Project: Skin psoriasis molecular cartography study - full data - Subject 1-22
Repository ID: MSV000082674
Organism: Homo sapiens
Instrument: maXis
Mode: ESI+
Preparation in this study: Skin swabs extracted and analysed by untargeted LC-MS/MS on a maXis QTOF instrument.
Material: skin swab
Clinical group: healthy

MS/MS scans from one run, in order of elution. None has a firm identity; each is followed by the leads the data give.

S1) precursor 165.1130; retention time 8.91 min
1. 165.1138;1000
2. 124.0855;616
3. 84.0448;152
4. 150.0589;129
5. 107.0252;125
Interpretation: Tentative composition C8H13N4+. This scan alone may not settle the call.

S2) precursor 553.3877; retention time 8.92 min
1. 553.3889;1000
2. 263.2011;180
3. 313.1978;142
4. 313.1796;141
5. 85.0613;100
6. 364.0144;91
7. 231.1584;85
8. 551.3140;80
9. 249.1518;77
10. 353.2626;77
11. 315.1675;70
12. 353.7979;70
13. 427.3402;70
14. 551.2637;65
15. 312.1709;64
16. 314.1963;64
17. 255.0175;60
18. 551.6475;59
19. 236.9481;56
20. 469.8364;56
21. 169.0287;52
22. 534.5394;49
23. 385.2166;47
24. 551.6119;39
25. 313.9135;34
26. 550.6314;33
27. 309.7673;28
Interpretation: Tentative composition C33H54NaO5+. This scan alone may not settle the call.

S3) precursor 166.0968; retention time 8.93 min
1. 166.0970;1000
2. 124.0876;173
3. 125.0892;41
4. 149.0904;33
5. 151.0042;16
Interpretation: Tentative composition C8H12N3O+. This scan alone may not settle the call. Estimated probability 0.67.
Peak assignments: 166.0970 = C8H12N3O+ precursor; 124.0876 = C6H10N3+ loss of C2H2O

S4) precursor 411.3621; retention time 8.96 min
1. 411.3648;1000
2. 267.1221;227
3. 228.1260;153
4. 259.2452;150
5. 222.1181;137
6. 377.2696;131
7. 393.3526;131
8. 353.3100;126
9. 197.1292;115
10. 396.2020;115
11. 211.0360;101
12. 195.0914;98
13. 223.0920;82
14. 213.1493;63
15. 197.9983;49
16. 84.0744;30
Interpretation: Tentative composition C29H47O+. This scan alone may not settle the call. Much of the strong signal is not assigned to this ion.

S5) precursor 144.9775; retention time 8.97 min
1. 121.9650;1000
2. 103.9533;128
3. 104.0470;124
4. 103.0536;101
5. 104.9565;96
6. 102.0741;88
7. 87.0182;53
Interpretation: Likely inorganic or metal-containing ion. Estimated probability 0.80.

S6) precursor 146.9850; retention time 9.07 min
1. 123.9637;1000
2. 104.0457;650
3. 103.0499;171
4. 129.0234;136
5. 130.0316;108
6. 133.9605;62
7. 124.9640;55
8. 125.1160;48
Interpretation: Likely inorganic or metal-containing ion. This scan alone may not settle the call. Estimated probability 0.55.

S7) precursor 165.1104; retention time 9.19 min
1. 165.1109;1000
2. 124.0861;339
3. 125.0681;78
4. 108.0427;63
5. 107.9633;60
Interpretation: Tentative composition C6H14N4Na+. This scan alone may not settle the call. Estimated probability 0.70.
Peak assignments: 165.1109 = C6H14N4Na+ precursor; 124.0861 = C6H10N3+ loss of H4NNa

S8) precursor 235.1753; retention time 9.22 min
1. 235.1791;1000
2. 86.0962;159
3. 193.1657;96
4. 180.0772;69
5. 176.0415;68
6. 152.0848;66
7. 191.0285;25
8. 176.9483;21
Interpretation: Precursor loses C2H2O to 193.1657. Low-mass fragments fit 86.0962 C5H12N+.

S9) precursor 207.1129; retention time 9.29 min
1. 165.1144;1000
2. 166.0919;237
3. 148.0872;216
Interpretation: Ion C11H15N2O2+, likely [M+H]+ of C11H14N2O2; structure open. Estimated probability 0.71.
Peak assignments: 165.1144 = C10H15NO+•; 148.0872 = C10H12O+•

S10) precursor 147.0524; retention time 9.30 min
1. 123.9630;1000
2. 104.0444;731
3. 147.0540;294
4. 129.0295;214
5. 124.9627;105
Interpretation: Likely inorganic or metal-containing ion. This scan alone may not settle the call. Estimated probability 0.55.

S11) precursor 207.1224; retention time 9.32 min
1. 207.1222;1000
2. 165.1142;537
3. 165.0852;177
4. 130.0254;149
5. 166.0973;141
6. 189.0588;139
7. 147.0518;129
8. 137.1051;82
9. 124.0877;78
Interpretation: Ion C10H15N4O+, likely [M+H]+ of C10H14N4O; structure open. This scan alone may not settle the call. Estimated probability 0.78.
Peak assignments: 207.1222 = C10H15N4O+ precursor; 166.0973 = C8H12N3O+ loss of C2H3N; 165.1142 = C8H13N4+ loss of C2H2O; 124.0877 = C6H10N3+ loss of C4H5NO

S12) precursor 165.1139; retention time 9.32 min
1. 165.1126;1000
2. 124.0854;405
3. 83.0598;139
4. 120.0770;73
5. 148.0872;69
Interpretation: Tentative composition C8H13N4+. This scan alone may not settle the call.

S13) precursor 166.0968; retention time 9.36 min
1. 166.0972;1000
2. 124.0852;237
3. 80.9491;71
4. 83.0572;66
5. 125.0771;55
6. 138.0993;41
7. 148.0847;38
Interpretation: Tentative composition C8H12N3O+. This scan alone may not settle the call.

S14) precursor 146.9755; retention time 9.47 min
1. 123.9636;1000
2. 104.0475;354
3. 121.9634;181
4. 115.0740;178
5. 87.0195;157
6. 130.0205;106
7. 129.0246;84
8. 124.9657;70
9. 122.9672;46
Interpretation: Likely inorganic or metal-containing ion. This scan alone may not settle the call. Estimated probability 0.74.

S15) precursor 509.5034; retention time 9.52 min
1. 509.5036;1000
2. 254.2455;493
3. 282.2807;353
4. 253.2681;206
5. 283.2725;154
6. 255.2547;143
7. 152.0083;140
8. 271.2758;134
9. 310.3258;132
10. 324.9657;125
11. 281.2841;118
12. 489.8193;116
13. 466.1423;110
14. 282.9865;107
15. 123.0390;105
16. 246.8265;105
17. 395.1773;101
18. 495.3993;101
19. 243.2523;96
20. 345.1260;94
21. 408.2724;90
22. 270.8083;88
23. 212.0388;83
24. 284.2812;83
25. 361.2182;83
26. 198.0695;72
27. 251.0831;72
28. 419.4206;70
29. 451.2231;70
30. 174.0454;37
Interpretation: Composition C32H65N2O2+; not identified further. This scan alone may not settle the call.

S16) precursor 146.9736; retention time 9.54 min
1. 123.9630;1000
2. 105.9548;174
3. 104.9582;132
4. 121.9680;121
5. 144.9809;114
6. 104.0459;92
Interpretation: Likely inorganic or metal-containing ion. Estimated probability 0.80.
